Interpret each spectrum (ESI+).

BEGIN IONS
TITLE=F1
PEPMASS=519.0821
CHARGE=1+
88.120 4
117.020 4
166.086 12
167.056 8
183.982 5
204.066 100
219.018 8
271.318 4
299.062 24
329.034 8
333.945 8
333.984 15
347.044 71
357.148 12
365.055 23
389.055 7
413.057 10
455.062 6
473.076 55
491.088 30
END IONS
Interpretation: Precursor loses CO to 491.088, CH2O2 to 473.076. It comes off at 269 s.

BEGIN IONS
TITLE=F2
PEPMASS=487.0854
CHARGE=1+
102.946 1
117.091 1
185.042 23 C6H10NaO5+
191.161 1
271.022 1
315.225 1
324.023 5 C15H9NaO7+•
325.032 18 C15H10NaO7+
333.868 1
333.903 2
333.942 1
333.954 1
487.085 100 C21H20NaO12+ precursor
END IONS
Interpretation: Tentatively Hyperoside, O=c1c(OC2OC(CO)C(O)C(O)C2O)c(-c2ccc(O)c(O)c2)oc2cc(O)cc(O)c12 or a related isomer (C21H20O12, [M+Na]+). Class: Flavonoids. Estimated probability 0.64. It comes off at 272 s.
Possible structures for C21H20O12 [M+Na]+ (probability): Hyperoside, O=c1c(OC2OC(CO)C(O)C(O)C2O)c(-c2ccc(O)c(O)c2)oc2cc(O)cc(O)c12: 64%; Isoquercitroside, O=c1c(OC2OC(C(O)CO)C(O)C2O)c(-c2ccc(O)c(O)c2)oc2cc(O)cc(O)c12: 8%; none of these: 28%

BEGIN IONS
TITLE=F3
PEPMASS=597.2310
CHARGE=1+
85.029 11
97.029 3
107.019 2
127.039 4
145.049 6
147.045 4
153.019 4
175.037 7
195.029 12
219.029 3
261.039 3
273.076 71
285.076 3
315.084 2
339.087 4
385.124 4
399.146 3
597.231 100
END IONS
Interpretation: Fragments with one fitting formula: 127.039 C6H7O3+, 85.029 C4H5O2+. It comes off at 279 s.

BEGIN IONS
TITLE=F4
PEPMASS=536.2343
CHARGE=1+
61.029 1
69.034 2
82.917 1
85.029 32 C4H5O2+
87.045 2
91.040 3
97.029 7 C5H5O2+
107.050 2
109.029 2
127.039 13 C6H7O3+
135.081 1
144.066 2
145.050 24 C6H9O4+
163.060 7 C6H11O5+
163.076 16 C10H11O2+
167.056 2
180.088 1
195.102 100 C11H15O3+
299.062 5 C9H15O11+
324.127 1
333.949 2
333.986 2
END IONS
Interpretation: Tentatively C=CCc1cc(OC)c(OC2OC(COC3OC(CO)C(O)C(O)C3O)C(O)C(O)C2O)c(OC)c1 or a related isomer (C23H34O13, [M+NH4]+). Estimated probability 0.52. It comes off at 280 s.
Possible structures for C23H34O13 [M+NH4]+ (probability): C=CCc1cc(OC)c(OC2OC(COC3OC(CO)C(O)C(O)C3O)C(O)C(O)C2O)c(OC)c1: 23%; none of these: 77%

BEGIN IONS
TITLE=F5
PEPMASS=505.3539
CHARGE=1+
119.086 28 C9H11+
137.060 17 C8H9O2+
147.117 14 C11H15+
173.133 37 C13H17+
175.148 27 C13H19+
177.164 27 C13H21+
185.133 20 C14H17+
187.148 73 C14H19+
189.164 31 C14H21+
199.148 31 C15H19+
201.164 62 C15H21+
203.144 19
203.179 26 C15H23+
205.159 100 C14H21O+
217.159 18 C15H21O+
219.174 17 C15H23O+
405.314 38 C29H41O+
423.325 26 C29H43O2+ loss of CH6O4
433.311 16 C30H41O2+ loss of H8O4
439.320 20 C29H43O3+ loss of CH6O3
451.321 68 C30H43O3+ loss of 3 H2O
469.331 31 C30H45O4+ loss of 2 H2O
END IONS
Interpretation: Tentatively Arjungenin, CC1(C)CCC2(C(=O)O)CCC3(C)C(=CCC4C5(C)CC(O)C(O)C(C)(CO)C5CCC43C)C2C1O or a related isomer (C30H48O6, [M+H]+). Class: Prenol lipids. Estimated probability 0.58. It comes off at 284 s.
Possible structures for C30H48O6 [M+H]+ (probability): Myrianthic acid, CC1CCC2(C(=O)O)CCC3(C)C(=CCC4C5(C)CC(O)C(O)C(C)(CO)C5CCC43C)C2C1(C)O: 15%; Arjungenin, CC1(C)CCC2(C(=O)O)CCC3(C)C(=CCC4C5(C)CC(O)C(O)C(C)(CO)C5CCC43C)C2C1O: 10%; 1,2,3,19-Tetrahydroxyurs-12-en-28-oic acid, CC1CCC2(C(=O)O)CCC3(C)C(=CCC4C5(C)C(O)C(O)C(O)C(C)(C)C5CCC43C)C2C1(C)O: 4%; none of these: 71%

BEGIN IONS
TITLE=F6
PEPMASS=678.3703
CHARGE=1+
83.964 5
85.029 60 C4H5O2+
97.029 12 C5H5O2+
127.039 32 C6H7O3+
145.050 100 C6H9O4+
163.060 37 C6H11O5+
169.859 5
180.086 6 C6H14NO5+
255.211 21 C19H27+
273.221 36 C19H29O+
301.216 14 C20H29O2+
319.227 25 C20H31O3+
325.113 14 C12H21O10+
337.239 6 C20H33O4+
354.175 6 C14H28NO9+
408.926 6
507.988 5
533.325 6
539.642 5
554.742 6
575.580 5
605.390 5
END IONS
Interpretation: Tentatively CC1(C(=O)OC2OC(CO)C(O)C(O)C2O)CCCC2(C)C3CCC4CC3(CCC12)CC4(CO)OC1OC(CO)C(O)C(O)C1O or a related isomer (C32H52O14, [M+NH4]+). Class: Prenol lipids. Estimated probability 0.51. It comes off at 290 s.
Possible structures for C32H52O14 [M+NH4]+ (probability): CC1(C(=O)OC2OC(COC3OC(CO)C(O)C(O)C3O)C(O)C(O)C2O)CCCC2(C)C3CCC4CC3(CCC12)CC4(O)CO: 23%; CC1(C(=O)OC2OC(CO)C(O)C(O)C2OC2OC(CO)C(O)C(O)C2O)CCCC2(C)C3CCC4CC3(CCC12)CC4(O)CO (in silico): 7%; CC1(C(=O)OC2OC(CO)C(O)C(O)C2O)CCCC2(C)C3CCC4CC3(CCC12)CC4(CO)OC1OC(CO)C(O)C(O)C1O: 4%; none of these: 66%

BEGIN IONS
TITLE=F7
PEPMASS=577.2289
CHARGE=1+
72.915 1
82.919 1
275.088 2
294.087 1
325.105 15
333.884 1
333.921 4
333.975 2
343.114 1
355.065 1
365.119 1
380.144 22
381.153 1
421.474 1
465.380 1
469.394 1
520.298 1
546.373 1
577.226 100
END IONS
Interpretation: Best ion formula, uncertain: C29H37O12+. This scan alone may not settle the call. It comes off at 291 s.

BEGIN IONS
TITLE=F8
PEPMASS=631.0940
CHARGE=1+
153.019 80 C7H5O4+
205.049 8 C11H9O4+
209.045 20 C10H9O5+
237.039 32 C11H9O6+
251.980 6
252.882 6
265.035 42 C12H9O7+
267.050 32 C12H11O7+
275.018 8 C13H7O7+
303.050 100 C15H11O7+
311.039 9 C13H11O9+
329.050 21 C13H13O10+
333.951 14
333.991 26
334.046 9
334.064 6
END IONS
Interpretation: Tentatively O=C(OC1C(Oc2c(-c3ccc(O)c(O)c3)oc3cc(O)cc(O)c3c2=O)OC(C(=O)O)C(O)C1O)c1cc(O)c(O)c(O)c1 or a related isomer (C28H22O17, [M+H]+). Class: Flavonoids. Estimated probability 0.52. It comes off at 293 s.
Possible structures for C28H22O17 [M+H]+ (probability): O=C(OC1C(Oc2c(-c3ccc(O)c(O)c3)oc3cc(O)cc(O)c3c2=O)OC(C(=O)O)C(O)C1O)c1cc(O)c(O)c(O)c1: 35%; none of these: 65%

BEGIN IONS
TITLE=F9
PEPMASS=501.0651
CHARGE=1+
55.066 5
78.051 5
176.167 7
217.054 5
303.052 6 C15H11O7+
325.032 100 C15H10NaO7+
333.985 26
343.869 6
361.196 7
421.231 7
501.063 23 C21H18NaO13+ precursor
END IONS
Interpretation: Ion C21H18NaO13+, likely [M+Na]+ of C21H18O13; structure open. This scan alone may not settle the call. Estimated probability 0.92. It comes off at 296 s.
Possible structures for C21H18O13 [M+Na]+ (probability): Quercetin-3-O-glucuronide, O=C(O)C1OC(Oc2c(-c3ccc(O)c(O)c3)oc3cc(O)cc(O)c3c2=O)C(O)C(O)C1O: 14%; O=C(O)C1OC(Oc2cc(O)cc3oc(-c4ccc(O)c(O)c4)c(O)c(=O)c23)C(O)C(O)C1O: 6%; none of these: 80%

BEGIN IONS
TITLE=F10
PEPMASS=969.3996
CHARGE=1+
166.087 12 C9H12NO2+
309.124 8 C18H17N2O3+
327.134 34 C18H19N2O4+
333.963 4
337.117 3
339.134 3
359.160 8 C19H23N2O5+
369.144 21 C20H21N2O5+
371.160 14 C20H23N2O5+
404.198 3
416.196 4
430.176 4
432.192 13 C25H26N3O4+
448.186 22 C25H26N3O5+
460.187 39 C26H26N3O5+
480.213 48 C26H30N3O6+
492.213 100 C27H30N3O6+
524.239 2
595.260 3
613.266 34
627.281 5
645.293 22 C35H41N4O8+
END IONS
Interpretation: Ion C47H61N4O18+, likely [M+H]+ of C47H60N4O18; structure open. Class: Tetrapyrroles and derivatives. Estimated probability 0.88. It comes off at 299 s.
Possible structures for C47H60N4O18 [M+H]+ (probability): C=CC1=C(C)C(Cc2[nH]c(C3c4[nH]c(Cc5[nH]c(C=O)c(C)c5CCOC5OC(COC6OC(CO)C(O)C(O)C6O)C(O)C(O)C5O)c(C)c4C(=O)C3C(=O)OC)c(CCC(=O)O)c2C)NC1=O (in silico): 4%; C=CC1=C(C)C(Cc2[nH]c(C3c4[nH]c(Cc5[nH]c(C=O)c(C)c5CCOC5OC(CO)C(O)C(O)C5OC5OC(CO)C(O)C(O)C5O)c(C)c4C(=O)C3C(=O)OC)c(CCC(=O)O)c2C)NC1=O (in silico): 3%; C=CC1=C(C)C(Cc2[nH]c(C3c4[nH]c(Cc5[nH]c(C=O)c(C)c5CCOC5OC(CO)C(O)C(O)C5O)c(C)c4C(=O)C3C(=O)OC)c(CCC(=O)OC3OC(CO)C(O)C(O)C3O)c2C)NC1=O (in silico): 3%; none of these: 90%

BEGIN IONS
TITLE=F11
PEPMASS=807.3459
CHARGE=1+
138.092 4
166.086 19 C9H12NO2+
182.992 3
309.124 19 C18H17N2O3+
327.134 53 C18H19N2O4+
337.119 5
359.160 12 C19H23N2O5+
369.145 27 C20H21N2O5+
371.160 25 C20H23N2O5+
404.197 5 C24H26N3O3+
414.185 3
416.197 3
432.193 20 C25H26N3O4+
448.186 26 C25H26N3O5+
460.187 50 C26H26N3O5+
474.204 3
480.214 47 C26H30N3O6+
492.213 100 C27H30N3O6+
595.261 5
613.265 21
645.290 8
674.023 3
END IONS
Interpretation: Tentatively C=CC1=C(C)C(Cc2[nH]c(C3c4[nH]c(Cc5[nH]c(C=O)c(C)c5CCOC5OC(CO)C(O)C(O)C5O)c(C)c4C(=O)C3C(=O)OC)c(CCC(=O)O)c2C)NC1=O or a related isomer (C41H50N4O13, [M+H]+). Estimated probability 0.52. It comes off at 299 s.
Possible structures for C41H50N4O13 [M+H]+ (probability): C=CC1=C(C)C(Cc2[nH]c(C3c4[nH]c(Cc5[nH]c(C=O)c(C)c5CCOC5OC(CO)C(O)C(O)C5O)c(C)c4C(=O)C3C(=O)OC)c(CCC(=O)O)c2C)NC1=O: 36%; none of these: 64%

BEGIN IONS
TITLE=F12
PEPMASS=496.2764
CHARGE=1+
57.071 1
61.029 1
67.055 1
69.034 2
69.071 1
79.055 2
81.071 100 C6H9+
85.029 41 C4H5O2+
91.040 3
95.086 11 C7H11+
97.029 8 C5H5O2+
99.045 1
109.029 3
127.039 19 C6H7O3+
137.133 51 C10H17+
145.050 51 C6H9O4+
163.060 23 C6H11O5+
325.113 4
END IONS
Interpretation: Tentatively Jasminoside N, CC(C)=CCCC(C)=CCOC1OC(COC2OC(CO)C(O)C(O)C2O)C(O)C(O)C1O or a related isomer (C22H38O11, [M+NH4]+). Estimated probability 0.51. It comes off at 305 s.
Possible structures for C22H38O11 [M+NH4]+ (probability): Jasminoside N, CC(C)=CCCC(C)=CCOC1OC(COC2OC(CO)C(O)C(O)C2O)C(O)C(O)C1O: 12%; C=CC(C)(CCC=C(C)C)OC1OC(CO)C(OC2OC(CO)C(O)C(O)C2O)C(O)C1O: 9%; CC(C)=CCCC(C)=CCOC1OC(CO)C(OC2OC(CO)C(O)C(O)C2O)C(O)C1O: 6%; C=CC(C)(CCC=C(C)C)OC1OC(COC2OC(CO)C(O)C(O)C2O)C(O)C(O)C1O (in silico): 3%; none of these: 70%

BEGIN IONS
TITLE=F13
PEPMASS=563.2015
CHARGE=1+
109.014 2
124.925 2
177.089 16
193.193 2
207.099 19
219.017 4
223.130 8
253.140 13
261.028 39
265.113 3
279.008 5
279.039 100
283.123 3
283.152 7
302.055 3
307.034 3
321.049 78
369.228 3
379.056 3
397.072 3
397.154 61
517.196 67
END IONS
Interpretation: Candidate ion formulas, none certain: C26H37NaO10P+ 0.09. Precursor loses CH2O2 to 517.196. It comes off at 306 s.

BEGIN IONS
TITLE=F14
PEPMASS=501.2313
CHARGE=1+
55.004 4
175.149 6
215.771 6
270.854 5
302.154 5
325.032 41
333.956 8
333.997 17
363.089 81 C12H20NaO11+
365.105 40 C12H22NaO11+
453.299 10
501.229 100 C22H38NaO11+ precursor
END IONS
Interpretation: Best ion formula, uncertain: C22H38NaO11+. This scan alone may not settle the call. Estimated probability 0.78. It comes off at 307 s.

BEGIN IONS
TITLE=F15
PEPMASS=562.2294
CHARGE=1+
81.034 5 C5H5O+
97.029 3
106.964 2
109.029 12 C6H5O2+
127.039 31 C6H7O3+
140.864 2
146.060 77 C9H8NO+
174.055 87 C10H8NO2+
192.066 100 C10H10NO3+
246.077 4
254.081 2
300.086 5 C16H14NO5+
318.096 18 C16H16NO6+
336.107 7 C16H18NO7+
500.339 5
END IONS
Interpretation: Ion C28H36NO11+, likely [M+H]+ of C28H35NO11; structure open. Estimated probability 0.79. It comes off at 308 s.
Possible structures for C28H35NO11 [M+H]+ (probability): O=C(O)CC1CCC(=O)C1CC=CCCOC1OC(COC(=O)CC2C(=O)Nc3ccccc32)C(O)C(O)C1O (in silico): 12%; none of these: 88%

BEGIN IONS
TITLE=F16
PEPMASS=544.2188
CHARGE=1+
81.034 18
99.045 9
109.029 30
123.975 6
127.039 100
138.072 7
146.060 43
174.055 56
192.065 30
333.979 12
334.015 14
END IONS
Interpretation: Candidate ion formulas, none certain: C28H34NO10+ 0.69. If C28H34NO10+: main product ions: 192.065 C10H10NO3+, 174.055 C10H8NO2+, 146.060 C9H8NO+, 127.039 C6H7O3+, 109.029 C6H5O2+, 99.045 C5H7O2+, 81.034 C5H5O+. It comes off at 309 s.

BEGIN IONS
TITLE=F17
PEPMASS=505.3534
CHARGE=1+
95.086 19 C7H11+
119.086 28 C9H11+
133.101 18 C10H13+
145.101 18 C11H13+
147.117 17 C11H15+
159.117 21 C12H15+
173.132 30 C13H17+
175.148 25 C13H19+
177.164 28 C13H21+
187.148 64 C14H19+
189.164 30 C14H21+
199.149 25 C15H19+
201.164 71 C15H21+
203.142 18 C14H19O+
205.159 100 C14H21O+
333.984 21
405.316 48 C29H41O+
423.326 35 C29H43O2+ loss of CH6O4
451.321 30 C30H43O3+ loss of 3 H2O
469.329 46 C30H45O4+ loss of 2 H2O
487.344 21 C30H47O5+ loss of H2O
505.351 39 C30H49O6+ precursor
END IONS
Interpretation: Tentatively Arjungenin, CC1(C)CCC2(C(=O)O)CCC3(C)C(=CCC4C5(C)CC(O)C(O)C(C)(CO)C5CCC43C)C2C1O or a related isomer (C30H48O6, [M+H]+). Class: Prenol lipids. Estimated probability 0.58. It comes off at 314 s.
Possible structures for C30H48O6 [M+H]+ (probability): Myrianthic acid, CC1CCC2(C(=O)O)CCC3(C)C(=CCC4C5(C)CC(O)C(O)C(C)(CO)C5CCC43C)C2C1(C)O: 15%; Arjungenin, CC1(C)CCC2(C(=O)O)CCC3(C)C(=CCC4C5(C)CC(O)C(O)C(C)(CO)C5CCC43C)C2C1O: 10%; 1,2,3,19-Tetrahydroxyurs-12-en-28-oic acid, CC1CCC2(C(=O)O)CCC3(C)C(=CCC4C5(C)C(O)C(O)C(O)C(C)(C)C5CCC43C)C2C1(C)O: 4%; none of these: 71%

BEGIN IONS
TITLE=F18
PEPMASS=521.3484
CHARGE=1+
129.091 5 C7H13O2+
175.148 7 C13H19+
185.132 6 C14H17+
187.148 4
191.143 7 C13H19O+
193.159 5 C13H21O+
201.164 4
203.143 24 C14H19O+
209.154 12 C13H21O2+
221.154 7 C14H21O2+
249.149 12 C15H21O3+
333.974 6
334.014 8
389.271 7 C24H37O4+
421.259 100 C24H37O6+
421.308 5 C29H41O2+
439.321 7 C29H43O3+ loss of CH6O4
457.332 66 C29H45O4+ loss of CH2O2 + H2O
459.348 10 C29H47O4+ loss of CH2O3
475.343 12 C29H47O5+ loss of CH2O2
485.332 4
503.337 12 C30H47O6+ loss of H2O
END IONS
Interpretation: Ion C30H49O7+, likely [M+H]+ of C30H48O7; structure open. Estimated probability 0.74. It comes off at 315 s.

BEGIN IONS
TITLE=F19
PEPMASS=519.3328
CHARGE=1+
105.070 8 C8H9+
173.133 25 C13H17+
175.148 12 C13H19+
185.132 6 C14H17+
191.143 34 C13H19O+
201.128 8 C14H17O+
203.143 33 C14H19O+
205.159 14 C14H21O+
209.154 55 C13H21O2+
219.138 84 C14H19O2+
219.172 18
221.154 40 C14H21O2+
239.164 10 C14H23O3+
299.063 12
334.029 11
339.125 15
437.307 27 C29H41O3+ loss of CH6O4
455.316 13 C29H43O4+ loss of CH2O2 + H2O
457.330 7 C29H45O4+ loss of CH2O3
473.327 100 C29H45O5+ loss of CH2O2
501.321 6 C30H45O6+ loss of H2O
519.332 24 C30H47O7+ precursor
END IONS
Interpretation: Tentatively CC1(C)CCC2(C(=O)O)CCC3(C)C(=CCC4C5(C)CC(O)C(O)C(C)(C(=O)O)C5CCC43C)C2C1O or a related isomer (C30H46O7, [M+H]+). Estimated probability 0.56. It comes off at 326 s.

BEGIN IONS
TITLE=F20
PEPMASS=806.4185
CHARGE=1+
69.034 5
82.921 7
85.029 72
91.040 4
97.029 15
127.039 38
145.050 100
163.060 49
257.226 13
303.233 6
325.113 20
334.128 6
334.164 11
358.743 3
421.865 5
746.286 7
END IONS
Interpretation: Fragments with one fitting formula: 127.039 C6H7O3+, 97.029 C5H5O2+, 85.029 C4H5O2+. It comes off at 370 s.

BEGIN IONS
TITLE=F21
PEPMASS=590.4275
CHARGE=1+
57.071 20 C4H9+
71.044 7
71.086 40 C5H11+
85.102 18 C6H13+
87.045 9 C4H7O2+
89.060 99
121.065 18 C8H9O+
133.086 100
147.080 8 C10H11O+
165.091 13 C10H13O2+
177.112 29
178.928 6
209.117 15 C12H17O3+
221.139 7
247.206 18 C17H27O+
291.231 40 C19H31O2+
334.152 27
335.258 8
421.853 11
447.259 18 C22H39O9+
457.471 7
573.401 15 C31H57O9+ loss of NH3
END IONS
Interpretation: Tentatively CCCCCCCCCc1ccc(OCCOCCOCCOCCOCCOCCOCCOCCO)cc1 or a related isomer (C31H56O9, [M+NH4]+). Class: Phenol ethers. Estimated probability 0.52. It comes off at 414 s.
Possible structures for C31H56O9 [M+NH4]+ (probability): CCCCCCCCCc1ccc(OCCOCCOCCOCCOCCOCCOCCOCCO)cc1: 42%; CCCCCCC(C)(C)c1ccc(OCCOCCOCCOCCOCCOCCOCCOCCO)cc1: 7%; CCC(C)CCC(CC)c1ccc(OCCOCCOCCOCCOCCOCCOCCOCCO)cc1: 3%; none of these: 48%

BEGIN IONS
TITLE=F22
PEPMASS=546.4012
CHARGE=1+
57.071 12 C4H9+
71.086 32 C5H11+
85.102 19 C6H13+
87.045 10 C4H7O2+
89.060 100
121.065 20 C8H9O+
133.086 83
147.081 7 C10H11O+
165.091 30 C10H13O2+
175.178 5
177.113 25
209.117 18 C12H17O3+
247.206 27 C17H27O+
291.232 58 C19H31O2+
315.179 5
334.072 12
334.116 15
335.260 8
403.232 26 C20H35O8+
421.718 5
421.770 6
529.374 29 C29H53O8+ loss of NH3
END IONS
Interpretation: Tentatively CCCCCCCCCc1ccc(OCCOCCOCCOCCOCCOCCOCCO)cc1 or a related isomer (C29H52O8, [M+NH4]+). Class: Benzene and substituted derivatives. Estimated probability 0.52. It comes off at 432 s.
Possible structures for C29H52O8 [M+NH4]+ (probability): CCCCCCCCCc1ccc(OCCOCCOCCOCCOCCOCCOCCO)cc1: 22%; CCCCCCC(C)(C)c1ccc(OCCOCCOCCOCCOCCOCCOCCO)cc1: 18%; none of these: 60%

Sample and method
Organism: Oenothera biennis
Acquired on: Orbitrap Fusion
Run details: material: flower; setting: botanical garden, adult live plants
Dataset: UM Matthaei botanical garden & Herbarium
Tags: Plant peptides
